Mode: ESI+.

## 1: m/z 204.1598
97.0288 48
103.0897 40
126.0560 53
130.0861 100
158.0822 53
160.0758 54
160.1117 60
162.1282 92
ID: Best ion formula, uncertain: C10H22NO3+. RT = 1.1 min

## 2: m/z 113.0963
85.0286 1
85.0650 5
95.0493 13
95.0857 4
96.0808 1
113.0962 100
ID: Ion C7H13O+, likely [M+H]+ of C7H12O; structure open. RT = 1.1 min

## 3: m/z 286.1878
87.0443 100 (C4H7O2+)
88.0233 8
94.0651 7
104.8977 9
114.0553 8
131.0703 17 (C6H11O3+)
137.0599 8 (C8H9O2+)
199.0637 14
217.0751 9
219.1230 22 (C10H19O5+ (loss of CH9NO2))
259.8990 8
268.1198 11
268.1576 31
ID: Best ion formula, uncertain: C11H28NO7+. A better scan would help confirm this. Estimated probability 0.59. RT = 1.1 min

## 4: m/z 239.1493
89.0599 100 (C4H9O2+ from *CCOCCO)
133.0861 32 (C6H13O3+ from *CCOCCOCCO)
175.0756 4
179.0707 5
221.0801 6
239.1481 5 (C10H23O6+ (precursor))
ID: [M+H]+ of C10H22O6, probably pentaethylene glycol, OCCOCCOCCOCCOCCO. Likely class: Organooxygen compounds. Estimated probability 0.86. RT = 1.1 min.
Chance of each structure for C10H22O6 [M+H]+: pentaethylene glycol, OCCOCCOCCOCCOCCO: 86%; other: 14%

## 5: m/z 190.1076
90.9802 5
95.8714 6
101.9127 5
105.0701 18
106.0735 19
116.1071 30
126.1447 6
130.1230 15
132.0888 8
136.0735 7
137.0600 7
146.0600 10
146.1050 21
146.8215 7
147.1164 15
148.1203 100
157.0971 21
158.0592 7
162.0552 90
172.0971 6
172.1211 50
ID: Best ion formula, uncertain: C8H16NO4+. A better scan would help confirm this. RT = 1.1 min

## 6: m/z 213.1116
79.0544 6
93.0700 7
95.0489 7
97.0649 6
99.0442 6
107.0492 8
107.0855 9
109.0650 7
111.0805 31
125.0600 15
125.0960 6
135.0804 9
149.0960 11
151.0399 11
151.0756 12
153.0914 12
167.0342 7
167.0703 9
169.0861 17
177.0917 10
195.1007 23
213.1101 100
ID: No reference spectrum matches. Formula: undetermined. Precursor loses H2O to 195.1007, C2H6O to 167.0703, C2H4O2 to 153.0914, CH2O2 + H2O to 149.0960. By mass alone: 135.0804 C9H11O+, 125.0960 C8H13O+, 125.0600 C7H9O2+, 111.0805 C7H11O+, 109.0650 C7H9O+, 107.0855 C8H11+, 107.0492 C7H7O+, 99.0442 C5H7O2+, 97.0649 C6H9O+, 93.0700 C7H9+, 79.0544 C6H7+. RT = 1.1 min

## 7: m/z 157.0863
93.0700 22 (C7H9+ (loss of CH2O2 + H2O))
97.0650 42 (C6H9O+ (loss of C2H4O2))
99.0442 100 (C5H7O2+ (loss of C3H6O))
111.0806 28 (C7H11O+ (loss of CH2O2))
115.0756 4 (C6H11O2+ (loss of C2H2O))
139.0756 25 (C8H11O2+ (loss of H2O))
157.0864 38 (C8H13O3+ (precursor))
ID: Composition C8H13O3+; not identified further. A better scan would help confirm this. Estimated probability 0.98. RT = 1.1 min

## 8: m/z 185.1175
95.0493 60 (C6H7O+ (loss of C4H10O2))
95.0856 22 (C7H11+ (loss of C3H6O3))
97.0650 100 (C6H9O+ (loss of C4H8O2))
99.0442 58 (C5H7O2+ (loss of C5H10O))
107.0856 18 (C8H11+ (loss of C2H6O3))
111.0442 20 (C6H7O2+ (loss of C4H10O))
111.0805 66 (C7H11O+ (loss of C3H6O2))
113.0601 38 (C6H9O2+ (loss of C4H8O))
115.0392 20 (C5H7O3+ (loss of C5H10))
123.0440 19 (C7H7O2+ (loss of C3H10O))
123.0808 23 (C8H11O+ (loss of C2H6O2))
125.0599 91 (C7H9O2+ (loss of C3H8O))
125.0963 30 (C8H13O+ (loss of C2H4O2))
139.0390 17
139.0755 43 (C8H11O2+ (loss of C2H6O))
139.1116 21 (C9H15O+ (loss of CH2O2))
141.0546 45 (C7H9O3+ (loss of C3H8))
153.0549 97
154.0627 36
167.0705 67
167.1065 25 (C10H15O2+ (loss of H2O))
185.1165 25 (C10H17O3+ (precursor))
ID: Ion C10H17O3+, likely [M+H]+ of C10H16O3; structure open. Estimated probability 0.86. RT = 1.1 min

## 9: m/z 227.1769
83.0858 5 (C6H11+)
100.1122 100 (C6H14N+)
181.0498 6
209.1652 24 (C12H21N2O+ (loss of H2O))
227.1757 31 (C12H23N2O2+ (precursor))
ID: Tentatively 1,8-diazacyclotetradecane-2,7-dione, O=C1CCCCC(=O)NCCCCCCN1 (C12H22N2O2, [M+H]+). Estimated probability 0.63. RT = 1.2 min.
Chance of each structure for C12H22N2O2 [M+H]+: 1,8-diazacyclotetradecane-2,7-dione, O=C1CCCCC(=O)NCCCCCCN1: 63%; other: 37%

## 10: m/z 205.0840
131.0857 4 (C10H11+ (loss of H3NaO3))
145.0647 5 (C10H9O+ (loss of H5NaO2))
145.1011 5
147.0419 92 (C7H8NaO2+ (loss of C3H6O))
159.0810 5
159.1167 4
163.0753 4 (C10H11O2+ (loss of H3NaO))
163.1116 5
187.1117 4
205.0839 100 (C10H14NaO3+ (precursor))
ID: Best ion formula, uncertain: C10H14NaO3+. Estimated probability 0.73. RT = 1.3 min.
Chance of each structure for C10H14O3 [M+Na]+: 2,2,6-trimethyl-7,7a-dihydro-3aH-1,3-benzodioxol-4-one, CC1=CC(=O)C2OC(C)(C)OC2C1: 9%; 2,2-dimethyl-4,4a,8,8a-tetrahydro-1,3-benzodioxin-5-one, CC1(C)OCC2C(=O)C=CCC2O1: 7%; 5-[(4S)-2,2-dimethyl-1,3-dioxolan-4-yl]penta-2,4-dienal, CC1(C)OCC(C=CC=CC=O)O1: 6%; 2,2,3a-trimethyl-4,7a-dihydro-1,3-benzodioxol-5-one, CC1(C)OC2C=CC(=O)CC2(C)O1: 4%; 2,2,7a-trimethyl-3a,4-dihydro-1,3-benzodioxol-5-one, CC1(C)OC2CC(=O)C=CC2(C)O1: 3%; other: 71%

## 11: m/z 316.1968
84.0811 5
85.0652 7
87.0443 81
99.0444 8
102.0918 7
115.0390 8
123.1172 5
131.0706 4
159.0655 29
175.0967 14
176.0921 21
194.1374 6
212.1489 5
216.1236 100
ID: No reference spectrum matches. Formula: undetermined. By mass alone: 115.0390 C5H7O3+, 102.0918 C5H12NO+, 99.0444 C5H7O2+, 87.0443 C4H7O2+, 85.0652 C5H9O+. RT = 1.4 min

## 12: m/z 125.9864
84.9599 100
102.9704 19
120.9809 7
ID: Likely calcium adduct ion: CaC3H4NO2+. Estimated probability 0.65. RT = 1.4 min

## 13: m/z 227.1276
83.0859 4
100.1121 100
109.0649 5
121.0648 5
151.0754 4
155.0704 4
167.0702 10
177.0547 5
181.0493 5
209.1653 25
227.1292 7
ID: Ion C12H19O4+, likely [M+H]+ of C12H18O4; structure open. Much of the strong signal is not assigned to this ion. RT = 1.4 min

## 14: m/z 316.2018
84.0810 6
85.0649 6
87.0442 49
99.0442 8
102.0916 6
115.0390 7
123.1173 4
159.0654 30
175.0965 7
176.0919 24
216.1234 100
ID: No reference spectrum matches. Formula: undetermined. By mass alone: 115.0390 C5H7O3+, 102.0916 C5H12NO+, 99.0442 C5H7O2+, 87.0442 C4H7O2+, 85.0649 C5H9O+, 84.0810 C5H10N+. RT = 1.4 min

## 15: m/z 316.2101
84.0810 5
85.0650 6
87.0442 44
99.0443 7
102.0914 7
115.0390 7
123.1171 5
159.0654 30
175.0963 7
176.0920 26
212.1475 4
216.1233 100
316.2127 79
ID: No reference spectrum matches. Formula: undetermined. By mass alone: 123.1171 C9H15+, 115.0390 C5H7O3+, 102.0914 C5H12NO+, 99.0443 C5H7O2+, 87.0442 C4H7O2+, 85.0650 C5H9O+. RT = 1.5 min

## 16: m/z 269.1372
91.0848 3
123.0805 4 (C8H11O+)
125.0594 5 (C7H9O2+)
167.0702 4 (C9H11O3+)
179.0699 8
191.1065 3 (C12H15O2+ (loss of H7NaO3))
207.0653 4
251.0872 4
251.1266 11 (C12H20NaO4+ (loss of H2O))
251.1761 4
269.1360 100 (C12H22NaO5+ (precursor))
ID: Best ion formula, uncertain: C12H22NaO5+. A better scan would help confirm this. Estimated probability 0.79. RT = 1.5 min

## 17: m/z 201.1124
81.0702 26 (C6H9+)
93.0698 17 (C7H9+)
95.0492 17 (C6H7O+)
95.0857 18 (C7H11+)
97.0651 11 (C6H9O+)
99.0443 100 (C5H7O2+)
105.0701 11 (C8H9+ (loss of C2H8O4))
111.0805 19 (C7H11O+ (loss of C3H6O3))
119.0858 16 (C9H11+ (loss of CH6O4))
123.0805 27 (C8H11O+ (loss of C2H6O3))
125.0596 11 (C7H9O2+ (loss of C3H8O2))
127.0756 12 (C7H11O2+ (loss of C3H6O2))
137.0961 36 (C9H13O+ (loss of CH2O2 + H2O))
141.0550 15 (C7H9O3+ (loss of C3H8O))
141.0910 12 (C8H13O2+ (loss of C2H4O2))
155.1069 33 (C9H15O2+ (loss of CH2O2))
165.0914 31 (C10H13O2+ (loss of 2 H2O))
169.0133 43
169.0496 15
173.0962 10
183.1018 57 (C10H15O3+ (loss of H2O))
201.1111 13 (C10H17O4+ (precursor))
ID: Ion C10H17O4+, likely [M+H]+ of C10H16O4; structure open. Estimated probability 0.88. RT = 1.5 min.
Chance of each structure for C10H16O4 [M+H]+: 6,9-dioxo-decanoic acid, CC(=O)CCC(=O)CCCCC(=O)O: 31%; other: 69%

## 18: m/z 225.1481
93.0700 22 (C7H9+)
95.0493 77 (C6H7O+)
97.1012 27 (C7H13+)
99.0443 81 (C5H7O2+)
107.0855 51 (C8H11+)
109.0648 38 (C7H9O+)
111.0807 52 (C7H11O+)
113.0601 21 (C6H9O2+)
119.0857 30 (C9H11+)
121.1012 32 (C9H13+)
123.0807 65 (C8H11O+)
137.0962 27 (C9H13O+ (loss of C4H8O2))
139.0755 27 (C8H11O2+ (loss of C5H10O))
147.0805 24 (C10H11O+ (loss of C3H10O2))
149.0963 47 (C10H13O+ (loss of C3H8O2))
161.0960 33 (C11H13O+ (loss of C2H8O2))
165.0912 21 (C10H13O2+ (loss of C3H8O))
179.1071 23 (C11H15O2+ (loss of C2H6O))
189.1276 21 (C13H17O+ (loss of 2 H2O))
207.1004 100
207.1360 51
225.1483 28 (C13H21O3+ (precursor))
ID: Ion C13H21O3+, likely [M+H]+ of C13H20O3; structure open. Estimated probability 0.76. RT = 1.6 min

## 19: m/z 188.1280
97.1014 18 (C7H13+ (loss of C2H5NO3))
99.0806 32 (C6H11O+ (loss of C3H7NO2))
115.1119 42 (C7H15O+ (loss of C2H3NO2))
128.1071 13 (C7H14NO+ (loss of C2H4O2))
129.0911 100 (C7H13O2+ (loss of C2H5NO))
142.1228 38 (C8H16NO+ (loss of CH2O2))
156.0375 7
188.1277 6 (C9H18NO3+ (precursor))
ID: Tentatively 2-amino-4-oxononanoic acid, CCCCCC(=O)CC(N)C(=O)O (C9H17NO3, [M+H]+). Estimated probability 0.52. RT = 1.6 min.
Chance of each structure for C9H17NO3 [M+H]+: 2-amino-4-oxononanoic acid, CCCCCC(=O)CC(N)C(=O)O: 52%; other: 48%

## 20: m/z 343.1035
81.0338 15 (C5H5O+)
85.0286 5 (C4H5O2+)
109.0284 7 (C6H5O2+)
140.0468 9
155.0706 6 (C8H11O3+)
181.0497 100 (C9H9O4+)
325.0922 11 (C15H17O8+ (loss of H2O))
ID: [M+H-H2O]+ of C15H20O10; a weak lead is COc1cc(C(=O)OCC2OC(O)C(O)C(O)C2O)cc(OC)c1O or something close to it. Likely class: Tannins. Estimated probability 0.59. RT = 1.7 min.
Chance of each structure for C15H20O10 [M+H-H2O]+: COc1cc(C(=O)OCC2OC(O)C(O)C(O)C2O)cc(OC)c1O: 59%; Benzoic acid + 1O, 2MeO, O-Hex, COc1cc(C(=O)OC2OC(CO)C(O)C(O)C2O)cc(OC)c1O: 5%; other: 36%

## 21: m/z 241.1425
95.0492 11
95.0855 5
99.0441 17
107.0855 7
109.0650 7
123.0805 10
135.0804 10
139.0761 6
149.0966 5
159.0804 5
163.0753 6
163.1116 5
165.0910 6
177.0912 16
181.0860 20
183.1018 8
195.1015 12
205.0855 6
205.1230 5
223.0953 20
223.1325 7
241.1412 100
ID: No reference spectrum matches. Formula: undetermined. Precursor loses H2O to 223.1325, C2H6O to 195.1015, C6H10O4 to 95.0855. By mass alone: 149.0966 C10H13O+, 139.0761 C8H11O2+, 135.0804 C9H11O+, 123.0805 C8H11O+, 109.0650 C7H9O+, 107.0855 C8H11+, 99.0441 C5H7O2+, 95.0855 C7H11+, 95.0492 C6H7O+. RT = 1.7 min

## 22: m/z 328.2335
87.0444 5 (C4H7O2+)
89.0599 100 (C4H9O2+)
103.0390 15 (C4H7O3+)
133.0860 59 (C6H13O3+)
177.1122 21 (C8H17O4+)
239.1492 4 (C10H23O6+ (loss of C4H11NO))
283.1754 80 (C12H27O7+ (loss of C2H7N))
328.2350 6 (C14H34NO7+ (precursor))
ID: Tentatively CCOCCOCCOCCOCCOCCOCCO (C14H30O7, [M+NH4]+). Estimated probability 0.63. RT = 1.7 min.
Chance of each structure for C14H30O7 [M+NH4]+: CCOCCOCCOCCOCCOCCOCCO: 63%; other: 37%

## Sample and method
Organism listed for the study: Homo sapiens
Instrument: Q Exactive
Preparation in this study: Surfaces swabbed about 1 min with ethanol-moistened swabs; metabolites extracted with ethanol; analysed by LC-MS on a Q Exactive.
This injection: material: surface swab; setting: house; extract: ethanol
Project: Homechem LCMS data
Accession: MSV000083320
